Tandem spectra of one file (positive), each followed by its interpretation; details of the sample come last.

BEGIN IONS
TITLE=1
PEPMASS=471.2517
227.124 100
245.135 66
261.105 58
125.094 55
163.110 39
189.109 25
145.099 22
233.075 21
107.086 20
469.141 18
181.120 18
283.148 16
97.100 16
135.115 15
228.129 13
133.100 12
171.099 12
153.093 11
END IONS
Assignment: Ion formula probably C26H40KO5+. Another ion of the same compound would help confirm this. Much of the strong signal is not assigned to this ion. Retention 5.3 min.

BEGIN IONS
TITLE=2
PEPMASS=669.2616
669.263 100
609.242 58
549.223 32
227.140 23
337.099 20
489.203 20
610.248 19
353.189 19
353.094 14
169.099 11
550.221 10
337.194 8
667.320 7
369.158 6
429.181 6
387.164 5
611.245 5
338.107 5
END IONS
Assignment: Precursor loses C2H4O2 to 609.242, C6H12O6 to 489.203. Formula: undetermined. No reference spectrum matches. Retention 5.3 min.

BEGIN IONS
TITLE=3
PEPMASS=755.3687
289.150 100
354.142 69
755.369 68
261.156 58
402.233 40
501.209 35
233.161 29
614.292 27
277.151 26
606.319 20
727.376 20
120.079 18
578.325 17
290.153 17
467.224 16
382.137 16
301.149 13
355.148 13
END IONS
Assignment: Precursor loses CO to 727.376. Formula: undetermined. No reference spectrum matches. Retention 5.2 min.

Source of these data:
Source: Homo sapiens
Instrument: maXis
Preparation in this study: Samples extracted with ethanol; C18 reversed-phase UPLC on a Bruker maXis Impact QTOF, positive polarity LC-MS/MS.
Sample: clinical group: healthy late preterm infant; material: feces; method: C18 RP-UPLC maXis Impact positive mode
